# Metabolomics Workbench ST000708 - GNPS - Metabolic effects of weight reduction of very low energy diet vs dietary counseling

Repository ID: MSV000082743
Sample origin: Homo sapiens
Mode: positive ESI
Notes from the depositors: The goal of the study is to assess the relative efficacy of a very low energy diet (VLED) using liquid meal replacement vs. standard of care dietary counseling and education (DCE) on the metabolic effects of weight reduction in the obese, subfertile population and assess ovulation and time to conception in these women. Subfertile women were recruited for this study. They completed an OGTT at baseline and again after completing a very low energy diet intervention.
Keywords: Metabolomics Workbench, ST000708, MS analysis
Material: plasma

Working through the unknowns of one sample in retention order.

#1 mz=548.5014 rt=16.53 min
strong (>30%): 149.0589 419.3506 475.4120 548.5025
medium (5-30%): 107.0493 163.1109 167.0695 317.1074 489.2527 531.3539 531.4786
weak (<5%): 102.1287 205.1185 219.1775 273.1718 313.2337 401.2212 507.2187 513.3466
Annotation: [M+NH4]+ of C35H62O3; probably Irganox 1076, CCCCCCCCCCCCCCCCCCOC(=O)CCc1cc(C(C)(C)C)c(O)c(C(C)(C)C)c1 or a near isomer. Class: Fatty Acyls.
Chance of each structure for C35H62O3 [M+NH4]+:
- 0.39 Irganox 1076, CCCCCCCCCCCCCCCCCCOC(=O)CCc1cc(C(C)(C)C)c(O)c(C(C)(C)C)c1
- 0.03 octadecyl 3-(2,3-ditert-butyl-4-hydroxyphenyl)propanoate, CCCCCCCCCCCCCCCCCCOC(=O)CCc1ccc(O)c(C(C)(C)C)c1C(C)(C)C
- 0.58 none of these

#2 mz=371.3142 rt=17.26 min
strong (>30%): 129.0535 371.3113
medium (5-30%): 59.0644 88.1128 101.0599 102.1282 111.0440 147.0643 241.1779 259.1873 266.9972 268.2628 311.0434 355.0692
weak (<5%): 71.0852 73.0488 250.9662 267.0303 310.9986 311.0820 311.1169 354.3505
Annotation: Fragments with one fitting formula: 111.0440 C6H7O2+, 102.1282 C6H16N+, 101.0599 C5H9O2+, 88.1128 C5H14N+. No confident formula. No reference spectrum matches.

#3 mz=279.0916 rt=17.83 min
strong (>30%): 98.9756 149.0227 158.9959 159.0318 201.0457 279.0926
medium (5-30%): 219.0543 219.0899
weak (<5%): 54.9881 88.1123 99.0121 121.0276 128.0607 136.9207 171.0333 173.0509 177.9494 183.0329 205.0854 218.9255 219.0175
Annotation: Reads as metal adduct ion.

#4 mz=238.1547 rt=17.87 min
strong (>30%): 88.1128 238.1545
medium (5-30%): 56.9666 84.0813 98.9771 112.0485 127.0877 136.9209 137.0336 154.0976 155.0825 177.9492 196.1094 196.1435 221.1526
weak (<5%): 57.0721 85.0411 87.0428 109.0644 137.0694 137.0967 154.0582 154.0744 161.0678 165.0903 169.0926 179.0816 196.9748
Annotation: Losses from the precursor: C2H2O to 196.1435. Fragments with one fitting formula: 88.1128 C5H14N+, 84.0813 C5H10N+. Commonly read as 84.0813 (lysine or pipecolate immonium), though other structures fit. Candidate ion formulas, none certain: C12H20N3O2+, score 0.44. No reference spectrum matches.

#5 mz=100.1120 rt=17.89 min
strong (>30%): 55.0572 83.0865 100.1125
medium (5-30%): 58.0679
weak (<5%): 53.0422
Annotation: Losses from the precursor: NH3 to 83.0865. The ion is C6H14N+. This scan alone may not settle the call.

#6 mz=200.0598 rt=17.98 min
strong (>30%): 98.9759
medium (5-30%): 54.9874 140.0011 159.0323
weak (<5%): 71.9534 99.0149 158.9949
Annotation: Probably not a sample metabolite as such: calcium adduct ion, CaC7H14NO3+.

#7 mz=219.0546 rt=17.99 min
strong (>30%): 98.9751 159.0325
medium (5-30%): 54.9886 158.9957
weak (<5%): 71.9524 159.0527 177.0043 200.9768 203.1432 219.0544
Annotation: Reads as metal adduct ion.

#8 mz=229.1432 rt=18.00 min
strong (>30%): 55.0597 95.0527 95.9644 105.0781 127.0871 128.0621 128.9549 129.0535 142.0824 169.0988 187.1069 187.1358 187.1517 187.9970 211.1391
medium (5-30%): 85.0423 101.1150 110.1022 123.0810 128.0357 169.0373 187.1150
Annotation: Best ion formula, uncertain: C12H21O4+. This ion alone may not settle the call. Some main peaks are unassigned, so the spectrum may be mixed.

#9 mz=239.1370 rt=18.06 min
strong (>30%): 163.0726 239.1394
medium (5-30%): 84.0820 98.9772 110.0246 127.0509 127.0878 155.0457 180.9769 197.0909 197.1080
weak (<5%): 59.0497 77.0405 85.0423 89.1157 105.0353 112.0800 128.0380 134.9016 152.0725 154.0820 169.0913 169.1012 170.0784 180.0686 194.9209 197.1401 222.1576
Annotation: Losses from the precursor: C3H6 to 197.0909. Fragments with one fitting formula: 59.0497 C3H7O+. No confident formula. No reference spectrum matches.

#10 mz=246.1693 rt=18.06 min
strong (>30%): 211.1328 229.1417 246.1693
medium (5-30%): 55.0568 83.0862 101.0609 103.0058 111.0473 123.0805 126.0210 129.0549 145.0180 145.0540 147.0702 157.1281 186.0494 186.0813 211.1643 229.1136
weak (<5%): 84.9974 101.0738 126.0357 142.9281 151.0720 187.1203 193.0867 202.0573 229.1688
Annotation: Losses from the precursor: NH3 to 229.1417, H2O + NH3 to 211.1328. Best ion formula, uncertain: C12H24NO4+.

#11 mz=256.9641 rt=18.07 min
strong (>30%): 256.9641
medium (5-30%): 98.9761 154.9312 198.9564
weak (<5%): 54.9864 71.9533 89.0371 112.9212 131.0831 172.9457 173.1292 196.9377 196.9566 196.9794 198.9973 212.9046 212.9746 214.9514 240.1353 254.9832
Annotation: Reads as inorganic or metal-containing ion.

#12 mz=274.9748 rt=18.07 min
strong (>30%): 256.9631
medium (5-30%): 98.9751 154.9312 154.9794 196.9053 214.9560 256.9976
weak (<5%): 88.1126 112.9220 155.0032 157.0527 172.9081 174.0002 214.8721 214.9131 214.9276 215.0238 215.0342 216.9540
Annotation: Reads as inorganic or metal-containing ion.

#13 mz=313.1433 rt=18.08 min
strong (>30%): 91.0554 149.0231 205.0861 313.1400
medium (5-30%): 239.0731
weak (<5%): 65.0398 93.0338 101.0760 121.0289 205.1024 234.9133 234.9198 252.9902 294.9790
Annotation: [M+H]+ of C19H20O4; probably Benzyl butyl phthalate, CCCCOC(=O)c1ccccc1C(=O)OCc1ccccc1 or a near isomer. Class: Benzene and substituted derivatives. This scan alone may not settle the call.
Chance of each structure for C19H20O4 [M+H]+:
- 0.80 Benzyl butyl phthalate, CCCCOC(=O)c1ccccc1C(=O)OCc1ccccc1
- 0.20 none of these

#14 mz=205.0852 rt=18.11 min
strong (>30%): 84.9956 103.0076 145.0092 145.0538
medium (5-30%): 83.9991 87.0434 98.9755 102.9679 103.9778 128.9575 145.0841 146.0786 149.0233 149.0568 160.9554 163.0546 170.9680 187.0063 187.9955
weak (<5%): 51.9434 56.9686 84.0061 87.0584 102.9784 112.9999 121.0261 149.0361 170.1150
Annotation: Probably not a sample metabolite as such: calcium adduct ion, CaC6H17N2O3+.

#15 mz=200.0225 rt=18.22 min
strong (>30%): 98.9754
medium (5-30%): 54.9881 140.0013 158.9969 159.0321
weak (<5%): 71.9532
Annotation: Probably not a sample metabolite as such: calcium adduct ion, CaC6H10NO4+.

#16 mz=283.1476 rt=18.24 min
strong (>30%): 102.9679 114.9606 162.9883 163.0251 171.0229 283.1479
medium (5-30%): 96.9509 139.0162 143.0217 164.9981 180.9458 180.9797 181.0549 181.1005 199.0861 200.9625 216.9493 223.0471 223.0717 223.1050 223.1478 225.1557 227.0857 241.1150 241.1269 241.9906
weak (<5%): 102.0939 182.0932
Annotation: Losses from the precursor: C4H8 to 227.0857. Best ion formula, uncertain: C12H28O3PS+.

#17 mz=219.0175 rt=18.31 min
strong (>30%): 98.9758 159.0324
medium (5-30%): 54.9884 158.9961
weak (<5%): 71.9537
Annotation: Reads as metal adduct ion.

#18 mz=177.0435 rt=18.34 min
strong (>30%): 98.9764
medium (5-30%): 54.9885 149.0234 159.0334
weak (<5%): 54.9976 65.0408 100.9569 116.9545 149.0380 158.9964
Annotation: Reads as metal adduct ion.

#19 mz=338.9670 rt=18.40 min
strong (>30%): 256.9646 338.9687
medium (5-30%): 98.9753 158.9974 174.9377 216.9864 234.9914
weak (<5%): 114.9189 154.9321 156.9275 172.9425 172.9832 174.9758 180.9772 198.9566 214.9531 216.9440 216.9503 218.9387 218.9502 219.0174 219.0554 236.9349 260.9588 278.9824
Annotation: Reads as inorganic or metal-containing ion.
